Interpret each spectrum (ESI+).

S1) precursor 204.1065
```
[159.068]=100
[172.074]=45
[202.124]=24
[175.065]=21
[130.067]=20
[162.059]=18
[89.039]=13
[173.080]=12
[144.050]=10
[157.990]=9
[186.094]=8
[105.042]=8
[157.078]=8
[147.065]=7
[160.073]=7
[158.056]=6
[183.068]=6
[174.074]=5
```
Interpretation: Probably not a sample metabolite as such: calcium adduct ion, CaC11H18N+. It comes off at 168 s.

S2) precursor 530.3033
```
[229.157]=100
[155.082]=37 C7H11N2O2+
[127.087]=26 C6H11N2O+
[286.175]=13
[217.130]=12 C8H17N4O3+
[383.239]=10 C21H35O6+
[246.132]=10
[245.130]=9
[284.141]=8
[394.191]=7
[530.297]=7 C27H40N5O6+ (precursor)
[302.155]=6
[339.663]=6
[230.161]=6
[384.231]=6
[70.066]=6 C4H8N+
[244.141]=6 C9H18N5O3+
[378.158]=6
```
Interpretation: Tentatively CCC(C)C(NC(=O)C1CCCN1C(=O)CNC(=O)C1CCCN1C(=O)C(N)Cc1ccccc1)C(=O)O or a related isomer (C27H39N5O6, [M+H]+). Class: Polypeptides. This scan alone may not settle the call. It comes off at 154 s.
Possible structures for C27H39N5O6 [M+H]+ (probability): CCC(C)C(NC(=O)C1CCCN1C(=O)CNC(=O)C1CCCN1C(=O)C(N)Cc1ccccc1)C(=O)O (33%); CC(C)CC(NC(=O)C1CCCN1C(=O)CNC(=O)C1CCCN1C(=O)C(N)Cc1ccccc1)C(=O)O (in silico) (7%); CCC(C)C(NC(=O)C1CCCN1C(=O)C(Cc1ccccc1)NC(=O)C1CCCN1C(=O)CN)C(=O)O (3%); something else (57%)

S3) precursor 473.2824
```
[229.157]=100 C16H21O+
[217.137]=49
[263.141]=26
[120.080]=14 C8H10N+
[218.141]=14
[245.133]=12 C19H17+
[211.084]=9
[260.040]=9
[230.157]=9
[333.152]=8
[348.127]=8
[361.198]=8
[185.014]=7
[125.069]=7
[199.104]=7 C4H15N4O5+
[157.094]=7
[249.138]=7 C17H17N2+
[319.086]=7
```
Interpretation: Tentative composition C25H37N4O5+. This scan alone may not settle the call. It comes off at 169 s.
Possible structures for C25H36N4O5 [M+H]+ (probability): CCC(C)C(NC(=O)C1CCCN1C(=O)C(Cc1ccccc1)NC(=O)C1CCCN1)C(=O)O (in silico) (10%); something else (90%)

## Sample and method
Sample origin: Pseudomonas aeruginosa
Instrument: microTOF LC
Study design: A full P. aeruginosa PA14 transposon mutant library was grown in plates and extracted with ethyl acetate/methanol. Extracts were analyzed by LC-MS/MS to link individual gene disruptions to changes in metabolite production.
Extract: ethyl acetate/methanol
Strain: PA14
Genotype: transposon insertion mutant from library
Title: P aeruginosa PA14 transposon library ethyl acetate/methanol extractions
